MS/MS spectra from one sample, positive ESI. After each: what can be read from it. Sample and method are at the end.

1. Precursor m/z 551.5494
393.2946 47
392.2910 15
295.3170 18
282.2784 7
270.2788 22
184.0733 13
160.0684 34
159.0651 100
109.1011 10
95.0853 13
Fragments with one fitting formula: 109.1011 C8H13+, 95.0853 C7H11+. Retention time: 25.6 min.

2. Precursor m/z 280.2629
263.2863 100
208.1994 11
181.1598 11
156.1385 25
Ion formula probably C18H34NO+. Much of the strong signal is not assigned to this ion. Retention time: 27.9 min.

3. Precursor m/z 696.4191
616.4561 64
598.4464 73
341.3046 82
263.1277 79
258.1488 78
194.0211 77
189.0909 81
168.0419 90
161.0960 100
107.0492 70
Ranked ion formulas (unconfirmed): C37H63NO9P+ (score 0.19, explains 100%). Mass differences fit HPO3 to 616.4561, H3PO4 to 598.4464. Fragments with one fitting formula: 107.0492 C7H7O+. Retention time: 28.6 min.

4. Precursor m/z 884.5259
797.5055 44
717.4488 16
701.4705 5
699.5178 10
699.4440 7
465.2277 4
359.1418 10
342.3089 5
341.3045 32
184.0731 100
Ion formula probably C46H79NO13P+. Retention time: 26.4 min.
Peak assignments: 184.0731 = C5H15NO4P+; 341.3045 = C21H41O3+; 465.2277 = C28H33O6+; 701.4705 = C45H66O4P+; 717.4488 = C41H66O8P+

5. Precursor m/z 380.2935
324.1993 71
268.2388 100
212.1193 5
The ion is C26H38NO+. A better scan would help confirm this. Much of the strong signal is not assigned to this ion. Retention time: 26.1 min.

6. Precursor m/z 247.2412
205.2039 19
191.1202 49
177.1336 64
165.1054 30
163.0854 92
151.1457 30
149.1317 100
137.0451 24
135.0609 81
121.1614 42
Ion formula probably C18H31+. Much of the strong signal is not assigned to this ion. Retention time: 27.9 min.

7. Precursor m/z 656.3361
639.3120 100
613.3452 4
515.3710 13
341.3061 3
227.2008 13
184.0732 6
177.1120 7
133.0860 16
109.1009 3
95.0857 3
Ranked ion formulas (unconfirmed): C31H50N3O12+ (score 0.37, explains 90%). Mass differences fit NH3 to 639.3120. Fragments with one fitting formula: 133.0860 C6H13O3+. Often a marker: 133.0860 (polyethylene glycol unit); isomers are possible. Retention time: 26.4 min.

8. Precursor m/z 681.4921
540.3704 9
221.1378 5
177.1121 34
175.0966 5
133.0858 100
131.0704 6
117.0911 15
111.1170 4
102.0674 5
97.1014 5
Fragments with one fitting formula: 133.0858 C6H13O3+, 131.0704 C6H11O3+, 117.0911 C6H13O2+, 97.1014 C7H13+. Often a marker: 133.0858 (polyethylene glycol unit); isomers are possible. Retention time: 26.2 min.

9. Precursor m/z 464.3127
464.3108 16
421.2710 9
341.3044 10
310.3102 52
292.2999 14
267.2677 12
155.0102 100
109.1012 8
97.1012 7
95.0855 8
Ion C23H47NO6P+, likely [M+H]+ of C23H46NO6P; structure open. Class: Glycerophospholipids. Retention time: 23.4 min.
Peak assignments: 95.0855 = C7H11+; 97.1012 = C7H13+; 109.1012 = C8H13+; 155.0102 = C3H8O5P+; 267.2677 = C18H35O+; 292.2999 = C20H38N+; 310.3102 = C20H40NO+; 341.3044 = C21H41O3+; 421.2710 = C21H42O6P+ (loss of C2H5N); 464.3108 = precursor

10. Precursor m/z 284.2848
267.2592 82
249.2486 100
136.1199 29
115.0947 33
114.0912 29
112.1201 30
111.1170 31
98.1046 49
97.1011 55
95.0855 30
Mass differences fit NH3 to 267.2592, H2O + NH3 to 249.2486. Retention time: 23.7 min.

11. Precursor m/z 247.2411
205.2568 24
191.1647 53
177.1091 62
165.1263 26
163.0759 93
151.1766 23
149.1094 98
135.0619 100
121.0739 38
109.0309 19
The ion is C18H31+. A better scan would help confirm this. Much of the strong signal is not assigned to this ion. Retention time: 24.7 min.

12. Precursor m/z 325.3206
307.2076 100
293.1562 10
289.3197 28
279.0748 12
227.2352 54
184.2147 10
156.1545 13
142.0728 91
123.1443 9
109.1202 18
The ion is C20H41N2O+. A better scan would help confirm this. Much of the strong signal is not assigned to this ion. Retention time: 25.3 min.

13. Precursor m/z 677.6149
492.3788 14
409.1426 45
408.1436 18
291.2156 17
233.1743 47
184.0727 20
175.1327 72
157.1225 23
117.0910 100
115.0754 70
Ranked ion formulas (unconfirmed): C42H81N2O4+ (score 0.08, explains 54%). Fragments with one fitting formula: 157.1225 C9H17O2+, 117.0910 C6H13O2+, 115.0754 C6H11O2+. Retention time: 27.3 min.

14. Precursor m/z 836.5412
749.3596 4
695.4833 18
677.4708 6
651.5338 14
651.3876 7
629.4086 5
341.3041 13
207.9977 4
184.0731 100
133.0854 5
Likely the lipid PS 40:6 (C46H78NO10P, [M+H]+). Retention time: 24.9 min.
Peak assignments: 184.0731 = C5H15NO4P+; 341.3041 = C21H41O3+; 677.4708 = C43H66O4P+; 695.4833 = C36H72O10P+

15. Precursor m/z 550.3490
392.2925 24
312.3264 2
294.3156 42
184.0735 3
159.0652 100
[M+H]+ of C27H52NO8P; a weak lead is CCCCCCCCCCCCC=COCC(COP(=O)(O)OCCNC(=O)CCCCC)OC(C)=O or something close to it. Class: Glycerophospholipids. Retention time: 24.5 min.
Peak assignments: 159.0652 = C7H11O4+; 294.3156 = C20H40N+; 392.2925 = C20H43NO4P+

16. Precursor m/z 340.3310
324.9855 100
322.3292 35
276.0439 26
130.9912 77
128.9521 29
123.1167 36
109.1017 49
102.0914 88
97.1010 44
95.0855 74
Fragments with one fitting formula: 123.1167 C9H15+, 109.1017 C8H13+, 102.0914 C5H12NO+, 97.1010 C7H13+, 95.0855 C7H11+. Retention time: 26.0 min.

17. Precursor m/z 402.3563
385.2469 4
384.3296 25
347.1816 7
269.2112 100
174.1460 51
The ion is C23H48NO4+. A better scan would help confirm this. Much of the strong signal is not assigned to this ion. Retention time: 26.0 min.

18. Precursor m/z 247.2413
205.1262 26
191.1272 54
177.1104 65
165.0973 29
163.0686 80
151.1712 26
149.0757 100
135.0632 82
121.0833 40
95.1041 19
The ion is C18H31+. A better scan would help confirm this. Much of the strong signal is not assigned to this ion. Retention time: 23.7 min.

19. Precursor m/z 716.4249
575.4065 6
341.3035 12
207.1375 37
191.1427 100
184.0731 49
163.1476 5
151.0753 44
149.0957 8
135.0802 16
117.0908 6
Ranked ion formulas (unconfirmed): C40H63NO8P+ (score 0.08, explains 86%). Retention time: 27.6 min.

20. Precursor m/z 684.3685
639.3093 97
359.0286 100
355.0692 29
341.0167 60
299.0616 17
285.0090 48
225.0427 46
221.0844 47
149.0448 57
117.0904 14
Reads as siloxane background ion. Retention time: 26.6 min.

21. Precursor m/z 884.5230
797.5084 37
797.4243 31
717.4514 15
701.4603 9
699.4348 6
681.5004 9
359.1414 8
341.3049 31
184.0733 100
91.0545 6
Ion formula probably C46H79NO13P+. Retention time: 25.3 min.
Peak assignments: 91.0545 = C7H7+; 184.0733 = C5H15NO4P+; 341.3049 = C21H41O3+; 681.5004 = C43H70O4P+; 797.4243 = C41H66O13P+ (loss of C5H13N)

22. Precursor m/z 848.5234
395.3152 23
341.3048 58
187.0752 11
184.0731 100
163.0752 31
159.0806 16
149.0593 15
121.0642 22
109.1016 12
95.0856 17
Fragments with one fitting formula: 109.1016 C8H13+, 95.0856 C7H11+. Retention time: 28.1 min.

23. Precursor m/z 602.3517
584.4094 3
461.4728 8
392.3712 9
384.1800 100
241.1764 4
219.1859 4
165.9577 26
[M+Na]+ of C34H49N3O5, probably Cn1c(=O)n(Cc2cc(C(C)(C)C)c(O)c(C(C)(C)C)c2)c(=O)n(Cc2cc(C(C)(C)C)c(O)c(C(C)(C)C)c2)c1=O. Class: Benzene and substituted derivatives. A better scan would help confirm this. Retention time: 24.8 min.
Chance of each structure for C34H49N3O5 [M+Na]+: Cn1c(=O)n(Cc2cc(C(C)(C)C)c(O)c(C(C)(C)C)c2)c(=O)n(Cc2cc(C(C)(C)C)c(O)c(C(C)(C)C)c2)c1=O: 73%; not listed: 27%
Peak assignments: 219.1859 = C14H23N2+

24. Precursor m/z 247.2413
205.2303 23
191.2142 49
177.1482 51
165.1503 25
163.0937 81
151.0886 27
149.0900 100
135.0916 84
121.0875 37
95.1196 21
The ion is C18H31+. A better scan would help confirm this. Much of the strong signal is not assigned to this ion. Retention time: 25.8 min.

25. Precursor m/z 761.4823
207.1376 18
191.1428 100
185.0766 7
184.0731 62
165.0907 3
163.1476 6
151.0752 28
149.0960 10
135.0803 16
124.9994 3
Fragments with one fitting formula: 163.1476 C12H19+, 149.0960 C10H13O+. Retention time: 27.7 min.

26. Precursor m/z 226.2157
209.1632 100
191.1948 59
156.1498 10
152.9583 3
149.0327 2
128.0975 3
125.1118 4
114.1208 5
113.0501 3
The ion is C14H28NO+. A better scan would help confirm this. Much of the strong signal is not assigned to this ion. Retention time: 23.8 min.

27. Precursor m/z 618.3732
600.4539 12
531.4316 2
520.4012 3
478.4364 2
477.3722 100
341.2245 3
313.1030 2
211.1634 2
A weak lead: PE 26:3;O, C31H56NO9P, [M+H]+. A better scan would help confirm this. Retention time: 23.1 min.

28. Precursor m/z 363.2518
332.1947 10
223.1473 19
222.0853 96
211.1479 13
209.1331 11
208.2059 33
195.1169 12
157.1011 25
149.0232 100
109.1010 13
The ion is C22H35O4+. A better scan would help confirm this. Retention time: 25.7 min.

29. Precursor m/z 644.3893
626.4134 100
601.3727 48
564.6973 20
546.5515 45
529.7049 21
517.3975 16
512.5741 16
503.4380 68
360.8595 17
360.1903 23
Ion formula probably C33H59NO9P+. A better scan would help confirm this. Retention time: 25.3 min.

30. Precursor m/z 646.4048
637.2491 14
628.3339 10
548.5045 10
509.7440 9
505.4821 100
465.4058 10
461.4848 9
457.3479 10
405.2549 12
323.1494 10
Ion formula probably C33H61NO9P+. A better scan would help confirm this. Retention time: 24.8 min.

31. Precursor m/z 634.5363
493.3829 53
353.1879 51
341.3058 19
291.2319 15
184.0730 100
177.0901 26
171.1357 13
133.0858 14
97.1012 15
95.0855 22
Fragments with one fitting formula: 97.1012 C7H13+, 95.0855 C7H11+. Retention time: 24.4 min.

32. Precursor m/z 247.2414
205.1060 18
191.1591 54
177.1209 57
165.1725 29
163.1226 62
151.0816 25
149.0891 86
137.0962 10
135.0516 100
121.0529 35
The ion is C18H31+. A better scan would help confirm this. Much of the strong signal is not assigned to this ion. Retention time: 26.9 min.

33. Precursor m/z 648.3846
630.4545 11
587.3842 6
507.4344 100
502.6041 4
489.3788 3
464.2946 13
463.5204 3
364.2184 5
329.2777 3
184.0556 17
The ion is C32H59NO10P+. A better scan would help confirm this. Much of the strong signal is not assigned to this ion. Retention time: 23.3 min.

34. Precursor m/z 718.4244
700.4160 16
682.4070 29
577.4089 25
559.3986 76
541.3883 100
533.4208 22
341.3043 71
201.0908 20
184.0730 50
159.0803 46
Ranked ion formulas (unconfirmed): C36H65NO11P+ (score 0.52, explains 100%). If right, neutral C36H64NO11P, [M+H]+. Under C36H65NO11P+: main product ions: 700.4160 C36H63NO10P+, 682.4070 C36H61NO9P+, 577.4089 C34H57O7+, 533.4208 C33H57O5+, 341.3043 C21H41O3+, 201.0908 C13H13O2+, 184.0730 C5H15NO4P+, 159.0803 C11H11O+. Mass differences fit H2O to 700.4160, 2 H2O to 682.4070, C2H8NO4P to 577.4089. Retention time: 23.3 min.

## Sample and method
Source: Mus musculus
Mass spectrometer: LTQ Orbitrap Velos
Study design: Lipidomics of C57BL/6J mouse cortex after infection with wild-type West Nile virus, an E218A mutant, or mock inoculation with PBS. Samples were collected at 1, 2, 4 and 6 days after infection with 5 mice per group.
Time: 2 days
Extract: MPLEx chloroform/methanol, lipid phase
Method: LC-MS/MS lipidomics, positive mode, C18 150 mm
Material: brain cortex
Treatment: West Nile virus E218A mutant
Strain: C57BL/6J
Data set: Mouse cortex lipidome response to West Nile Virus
